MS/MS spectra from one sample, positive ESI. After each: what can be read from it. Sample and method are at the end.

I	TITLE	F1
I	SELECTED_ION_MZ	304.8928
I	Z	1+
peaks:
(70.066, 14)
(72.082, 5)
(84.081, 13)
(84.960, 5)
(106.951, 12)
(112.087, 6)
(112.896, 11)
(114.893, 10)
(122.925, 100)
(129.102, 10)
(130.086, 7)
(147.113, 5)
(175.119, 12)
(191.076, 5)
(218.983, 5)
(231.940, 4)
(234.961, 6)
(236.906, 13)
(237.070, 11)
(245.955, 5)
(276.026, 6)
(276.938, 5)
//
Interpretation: No annotation. Elutes at 15 s.

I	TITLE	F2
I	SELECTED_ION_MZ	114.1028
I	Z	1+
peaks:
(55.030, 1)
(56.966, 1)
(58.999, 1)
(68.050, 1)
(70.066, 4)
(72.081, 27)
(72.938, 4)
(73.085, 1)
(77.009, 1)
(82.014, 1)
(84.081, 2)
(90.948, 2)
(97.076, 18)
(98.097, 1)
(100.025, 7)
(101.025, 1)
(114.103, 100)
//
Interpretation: Likely formula C5H11N3 ([M+H]+, ion C5H12N3+). Elutes at 17 s.
Ranked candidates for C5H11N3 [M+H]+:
pyrrolidine-1-carboximidamide, N=C(N)N1CCCC1 (22%)
not listed (78%)

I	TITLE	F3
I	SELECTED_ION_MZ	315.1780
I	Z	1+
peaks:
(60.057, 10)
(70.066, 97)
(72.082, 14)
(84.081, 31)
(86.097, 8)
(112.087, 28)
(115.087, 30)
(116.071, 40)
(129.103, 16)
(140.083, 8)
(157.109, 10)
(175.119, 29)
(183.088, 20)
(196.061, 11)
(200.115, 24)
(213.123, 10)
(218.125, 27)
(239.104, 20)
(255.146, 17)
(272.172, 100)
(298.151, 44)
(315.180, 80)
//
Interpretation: Losses from the precursor: NH3 to 298.151. By mass alone: 157.109 C6H13N4O+, 140.083 C6H10N3O+, 129.103 C6H13N2O+, 116.071 C5H10NO2+, 115.087 C5H11N2O+, 112.087 C5H10N3+, 84.081 C5H10N+. Elutes at 23 s.

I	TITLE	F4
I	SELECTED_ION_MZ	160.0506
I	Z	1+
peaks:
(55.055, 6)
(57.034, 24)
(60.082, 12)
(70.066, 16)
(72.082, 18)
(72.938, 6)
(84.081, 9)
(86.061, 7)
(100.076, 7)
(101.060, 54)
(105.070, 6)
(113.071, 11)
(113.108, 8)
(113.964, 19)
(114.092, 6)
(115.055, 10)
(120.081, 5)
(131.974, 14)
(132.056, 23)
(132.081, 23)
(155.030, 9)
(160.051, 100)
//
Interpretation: Losses from the precursor: CO to 132.056. By mass alone: 132.056 C7H6N3+, 115.055 C9H7+, 105.070 C8H9+, 100.076 C5H10NO+. Elutes at 30 s.

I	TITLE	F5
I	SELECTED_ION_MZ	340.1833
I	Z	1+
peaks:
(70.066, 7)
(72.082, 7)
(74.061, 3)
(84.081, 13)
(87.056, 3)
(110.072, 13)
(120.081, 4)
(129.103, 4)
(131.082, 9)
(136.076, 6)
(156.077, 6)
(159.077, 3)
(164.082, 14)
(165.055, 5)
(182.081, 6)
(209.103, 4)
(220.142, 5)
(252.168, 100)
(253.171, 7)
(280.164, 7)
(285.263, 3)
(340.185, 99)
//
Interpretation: By mass alone: 156.077 C6H10N3O2+, 136.076 C8H10NO+, 131.082 C5H11N2O2+, 110.072 C5H8N3+, 84.081 C5H10N+. Elutes at 31 s.

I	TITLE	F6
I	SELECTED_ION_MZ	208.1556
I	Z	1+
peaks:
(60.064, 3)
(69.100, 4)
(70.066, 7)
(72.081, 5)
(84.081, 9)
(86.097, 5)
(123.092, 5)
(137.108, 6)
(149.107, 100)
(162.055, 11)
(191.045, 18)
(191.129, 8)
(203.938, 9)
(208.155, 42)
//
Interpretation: Assigned ions: 191.129 C10H15N4+, 149.107 C9H13N2+, 84.081 C5H10N+, 70.066 C4H8N+. Likely formula C10H17N5 ([M+H]+, ion C10H18N5+). Elutes at 39 s.
Ranked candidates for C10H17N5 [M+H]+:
2-[4-(pyridin-2-ylamino)butyl]guanidine, NC(N)=NCCCCNc1ccccn1 (16%)
Cc1cc(N)nc(CCCN=C(N)N)c1 (in silico) (3%)
not listed (81%)

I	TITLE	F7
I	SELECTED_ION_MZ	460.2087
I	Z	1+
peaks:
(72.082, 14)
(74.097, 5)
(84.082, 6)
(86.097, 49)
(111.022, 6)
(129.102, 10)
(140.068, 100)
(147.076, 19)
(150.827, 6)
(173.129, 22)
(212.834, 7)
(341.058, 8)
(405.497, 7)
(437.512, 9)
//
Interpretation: Formula candidates: C24H26N7O3+ (score 0.11, explains 53%). By mass alone: 173.129 C8H17N2O2+, 147.076 C5H11N2O3+, 86.097 C5H12N+, 74.097 C4H12N+. Elutes at 147 s.

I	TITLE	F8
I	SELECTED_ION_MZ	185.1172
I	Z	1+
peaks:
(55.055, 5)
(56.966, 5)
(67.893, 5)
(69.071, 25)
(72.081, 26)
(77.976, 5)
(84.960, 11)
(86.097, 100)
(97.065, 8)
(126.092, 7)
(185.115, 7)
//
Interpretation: By mass alone: 126.092 C7H12NO+, 97.065 C6H9O+. Elutes at 171 s.

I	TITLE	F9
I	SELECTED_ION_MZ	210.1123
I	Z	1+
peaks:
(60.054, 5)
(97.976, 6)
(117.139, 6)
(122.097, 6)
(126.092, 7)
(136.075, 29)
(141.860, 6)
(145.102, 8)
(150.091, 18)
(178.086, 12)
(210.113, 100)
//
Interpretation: Likely formula C11H15NO3 ([M+H]+, ion C11H16NO3+). Elutes at 206 s.

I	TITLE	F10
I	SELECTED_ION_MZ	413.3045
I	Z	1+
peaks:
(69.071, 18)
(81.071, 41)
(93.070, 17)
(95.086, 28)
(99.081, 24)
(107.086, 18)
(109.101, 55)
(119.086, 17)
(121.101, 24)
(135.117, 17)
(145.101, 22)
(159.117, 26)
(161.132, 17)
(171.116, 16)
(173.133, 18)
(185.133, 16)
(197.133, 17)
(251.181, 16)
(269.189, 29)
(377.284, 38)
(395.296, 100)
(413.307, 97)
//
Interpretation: Assigned ions: 109.101 C8H13+, 81.071 C6H9+. Ion formula C27H41O3+; adduct and structure open. Elutes at 228 s.
Ranked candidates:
Calcipotriol, C=C1C(=CC=C2CCCC3(C)C2CCC3C(C)C=CC(O)C2CC2)CC(O)CC1O as [M+H]+ (11%)
CC(C)(O)CCC(O)C(C)(O)C1CCC2=C3C=CC4CC(O)C(O)CC4(C)C3CCC21C as [M+H-2H2O]+ (5%)
CC(C)(O)CC=CC(C)(O)C1CCC2(O)C3=CCC4CC(O)C(O)CC4(C)C3CCC12C as [M+H-2H2O]+ (4%)
not listed (80%)

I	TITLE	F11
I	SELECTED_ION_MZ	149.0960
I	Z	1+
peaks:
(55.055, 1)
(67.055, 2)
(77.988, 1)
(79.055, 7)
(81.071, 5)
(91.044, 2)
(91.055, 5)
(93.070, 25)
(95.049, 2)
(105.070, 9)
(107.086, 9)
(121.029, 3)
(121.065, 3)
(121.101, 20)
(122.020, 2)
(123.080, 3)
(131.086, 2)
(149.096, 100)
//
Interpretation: Fragments: 121.101 C9H13+, 107.086 C8H11+, 105.070 C8H9+, 93.070 C7H9+, 91.055 C7H7+, 79.055 C6H7+. Likely formula C10H12O ([M+H]+, ion C10H13O+). Elutes at 243 s.
Ranked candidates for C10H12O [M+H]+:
Mesitaldehyde, Cc1cc(C)c(C=O)c(C)c1 (5%)
Cuminaldehyde, CC(C)c1ccc(C=O)cc1 (3%)
2,4,5-trimethylbenzaldehyde, Cc1cc(C)c(C=O)cc1C (3%)
not listed (89%)

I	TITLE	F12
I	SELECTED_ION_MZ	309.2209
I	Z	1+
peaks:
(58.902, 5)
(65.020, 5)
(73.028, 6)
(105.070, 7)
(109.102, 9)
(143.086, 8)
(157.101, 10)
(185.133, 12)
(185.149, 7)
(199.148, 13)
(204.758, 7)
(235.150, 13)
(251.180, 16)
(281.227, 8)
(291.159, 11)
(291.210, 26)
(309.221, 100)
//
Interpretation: Peaks explained: 251.180 C19H23+, 199.148 C15H19+, 185.133 C14H17+, 157.101 C12H13+, 143.086 C11H11+, 109.102 C8H13+. Ion formula probably C22H29O+. Elutes at 280 s.

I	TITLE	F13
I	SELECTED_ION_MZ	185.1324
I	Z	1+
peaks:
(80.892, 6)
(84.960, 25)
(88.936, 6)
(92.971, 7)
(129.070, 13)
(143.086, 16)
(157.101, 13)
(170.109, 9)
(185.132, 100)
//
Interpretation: Ion formula C14H17+; adduct and structure open. Elutes at 282 s.

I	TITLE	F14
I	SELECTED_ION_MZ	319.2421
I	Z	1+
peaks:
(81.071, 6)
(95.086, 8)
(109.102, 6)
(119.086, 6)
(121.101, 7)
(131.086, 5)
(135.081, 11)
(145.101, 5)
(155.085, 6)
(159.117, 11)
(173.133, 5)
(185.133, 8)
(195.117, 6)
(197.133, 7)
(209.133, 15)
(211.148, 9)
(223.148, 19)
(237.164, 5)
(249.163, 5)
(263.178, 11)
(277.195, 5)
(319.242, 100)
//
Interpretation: Ion formula probably C24H31+. Elutes at 314 s.

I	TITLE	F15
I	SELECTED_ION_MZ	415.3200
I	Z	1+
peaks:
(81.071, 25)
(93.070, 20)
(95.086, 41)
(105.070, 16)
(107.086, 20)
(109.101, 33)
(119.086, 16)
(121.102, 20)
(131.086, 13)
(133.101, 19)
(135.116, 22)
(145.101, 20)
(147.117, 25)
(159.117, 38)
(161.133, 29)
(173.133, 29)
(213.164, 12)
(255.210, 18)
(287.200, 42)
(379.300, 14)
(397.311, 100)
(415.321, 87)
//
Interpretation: Fragment formulas: 397.311 C27H41O2+, 287.200 C19H27O2+, 173.133 C13H17+, 159.117 C12H15+, 109.101 C8H13+, 95.086 C7H11+. Likely trihydroxycholestanoic acid, CC(CCCC(C)C1CCC2C3C(O)CC4CC(O)CCC4(C)C3CC(O)C12C)C(=O)O or a close isomer (C27H46O5, [M+H-2H2O]+). Class: Steroids and steroid derivatives. Elutes at 330 s.
Ranked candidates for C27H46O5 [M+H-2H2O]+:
trihydroxycholestanoic acid, CC(CCCC(C)C1CCC2C3C(O)CC4CC(O)CCC4(C)C3CC(O)C12C)C(=O)O (20%)
CC(CCCC(C)C1CC(O)C2C3C(O)CC4CC(O)CCC4(C)C3CCC12C)C(=O)O (6%)
CCC1C(O)C2C(CC(O)C3(C)C(C(C)CC(C)C(=O)O)CCC23)C2(C)CCC(O)CC12 (4%)
not listed (70%)

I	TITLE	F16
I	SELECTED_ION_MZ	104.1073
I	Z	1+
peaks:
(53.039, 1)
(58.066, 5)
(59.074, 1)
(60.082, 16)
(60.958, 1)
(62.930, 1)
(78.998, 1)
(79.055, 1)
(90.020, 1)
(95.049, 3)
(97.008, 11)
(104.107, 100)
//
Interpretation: Fragment formulas: 60.082 C3H10N+, 58.066 C3H8N+. Likely Choline, C[N+](C)(C)CCO (C5H14NO, [M]+). Class: Organonitrogen compounds. Elutes at 339 s.
Ranked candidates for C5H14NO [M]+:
Choline, C[N+](C)(C)CCO (81%)
not listed (19%)

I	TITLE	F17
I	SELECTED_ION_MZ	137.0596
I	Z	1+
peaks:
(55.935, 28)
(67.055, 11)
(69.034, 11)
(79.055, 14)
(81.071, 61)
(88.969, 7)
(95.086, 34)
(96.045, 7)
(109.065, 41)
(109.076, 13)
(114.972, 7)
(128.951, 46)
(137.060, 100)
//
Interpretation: Peaks explained: 109.065 C7H9O+, 81.071 C6H9+, 79.055 C6H7+, 67.055 C5H7+. Ion formula C8H9O2+; adduct and structure open. Elutes at 389 s.

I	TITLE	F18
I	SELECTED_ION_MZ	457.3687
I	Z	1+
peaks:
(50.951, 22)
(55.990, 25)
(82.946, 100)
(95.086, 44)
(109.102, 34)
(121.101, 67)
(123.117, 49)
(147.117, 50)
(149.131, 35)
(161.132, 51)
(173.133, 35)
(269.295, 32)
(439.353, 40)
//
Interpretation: Likely formula C30H48O3 ([M+H]+, ion C30H49O3+). This scan alone may not settle the call. Elutes at 410 s.

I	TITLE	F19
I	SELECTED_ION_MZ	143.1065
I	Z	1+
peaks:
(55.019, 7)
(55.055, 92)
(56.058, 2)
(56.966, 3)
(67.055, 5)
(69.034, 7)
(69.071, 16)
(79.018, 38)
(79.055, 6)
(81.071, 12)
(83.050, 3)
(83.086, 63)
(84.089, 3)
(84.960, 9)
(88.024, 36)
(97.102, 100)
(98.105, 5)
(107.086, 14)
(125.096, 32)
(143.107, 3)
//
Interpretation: Fragments: 97.102 C7H13+, 83.086 C6H11+, 55.055 C4H7+. Likely formula C8H14O2 ([M+H]+, ion C8H15O2+). Elutes at 415 s.

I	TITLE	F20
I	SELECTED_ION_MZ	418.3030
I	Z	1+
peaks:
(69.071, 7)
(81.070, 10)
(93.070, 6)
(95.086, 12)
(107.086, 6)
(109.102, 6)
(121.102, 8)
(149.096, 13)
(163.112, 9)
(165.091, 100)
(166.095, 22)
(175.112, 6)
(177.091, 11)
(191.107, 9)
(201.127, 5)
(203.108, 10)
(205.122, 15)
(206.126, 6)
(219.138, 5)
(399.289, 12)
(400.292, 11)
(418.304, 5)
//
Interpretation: Likely formula C26H40O4 ([M+H]+, ion C26H41O4+). What was isolated is the M+1 isotope of that ion. Elutes at 418 s.

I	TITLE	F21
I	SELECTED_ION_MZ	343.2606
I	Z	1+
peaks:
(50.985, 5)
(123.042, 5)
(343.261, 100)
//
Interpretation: Likely formula C21H36O2 ([M+Na]+, ion C21H36NaO2+). This ion alone may not settle the call. Elutes at 438 s.

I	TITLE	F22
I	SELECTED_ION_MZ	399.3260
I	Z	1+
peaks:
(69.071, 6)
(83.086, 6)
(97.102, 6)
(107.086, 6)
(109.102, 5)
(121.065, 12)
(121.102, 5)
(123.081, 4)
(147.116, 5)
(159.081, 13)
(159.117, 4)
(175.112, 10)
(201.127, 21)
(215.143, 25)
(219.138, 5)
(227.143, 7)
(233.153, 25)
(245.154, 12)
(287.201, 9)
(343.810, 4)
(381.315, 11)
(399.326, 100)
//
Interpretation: Ion formula probably C27H43O2+. Elutes at 443 s.
Ranked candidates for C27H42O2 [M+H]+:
CC(C)CCCC(C)C1CCC2C3=C(CCC21C)C1(C)CCC(O)CC1=CC3=O (14%)
not listed (86%)

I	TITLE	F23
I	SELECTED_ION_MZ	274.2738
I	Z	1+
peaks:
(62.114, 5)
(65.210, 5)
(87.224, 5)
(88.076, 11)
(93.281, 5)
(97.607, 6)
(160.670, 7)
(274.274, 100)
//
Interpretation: Ion formula C16H36NO2+; adduct and structure open. This scan alone may not settle the call. Elutes at 541 s.

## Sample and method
Sample origin: Rattus norvegicus
Mass spectrometer: Q Exactive
Preparation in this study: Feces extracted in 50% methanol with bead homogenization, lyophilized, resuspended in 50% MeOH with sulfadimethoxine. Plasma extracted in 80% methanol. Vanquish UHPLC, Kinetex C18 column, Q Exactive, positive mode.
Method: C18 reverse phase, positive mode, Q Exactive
Material: feces
Extract: methanol-water methanol-water (1:1)
Treatment: control diet
Time: time point 4
Sleep: ad libitum
Latitude and longitude as deposited: 42.06 N, 87.67 W
Strain: Sprague Dawley
Title: ONR Primary - Stool and Plasma
Keywords: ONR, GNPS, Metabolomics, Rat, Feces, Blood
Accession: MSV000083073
